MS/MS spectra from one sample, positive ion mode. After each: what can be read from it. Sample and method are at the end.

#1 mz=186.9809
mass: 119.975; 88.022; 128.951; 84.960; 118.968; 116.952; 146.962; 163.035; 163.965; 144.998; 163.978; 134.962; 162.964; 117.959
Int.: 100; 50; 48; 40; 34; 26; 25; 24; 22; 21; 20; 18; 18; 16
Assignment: Likely metal adduct ion. (p = 0.73). Eluted at 20 s.

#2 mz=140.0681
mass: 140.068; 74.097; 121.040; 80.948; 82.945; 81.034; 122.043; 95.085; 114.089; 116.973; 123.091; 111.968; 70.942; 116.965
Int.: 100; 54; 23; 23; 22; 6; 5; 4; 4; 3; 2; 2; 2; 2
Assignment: Ion formula probably C5H11NNaO2+. The call may need more than this one scan. Some main peaks are unassigned, so the spectrum may be mixed. Eluted at 15 s.

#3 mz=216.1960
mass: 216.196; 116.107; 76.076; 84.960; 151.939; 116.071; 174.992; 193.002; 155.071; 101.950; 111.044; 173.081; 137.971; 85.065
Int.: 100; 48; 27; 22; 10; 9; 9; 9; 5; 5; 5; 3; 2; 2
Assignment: Ion formula probably C12H26NO2+. A better scan would help confirm this. (p = 0.83). Eluted at 17 s.
Peak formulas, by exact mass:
- 216.196 = precursor
- 116.107 = C6H14NO+
- 116.071 = C5H10NO2+
- 85.065 = C5H9O+
- 76.076 = C3H10NO+

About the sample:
Mass spectrometer: Q Exactive
Run type: blank
Method: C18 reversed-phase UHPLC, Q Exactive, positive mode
Study: EMP 500 Metabolomics
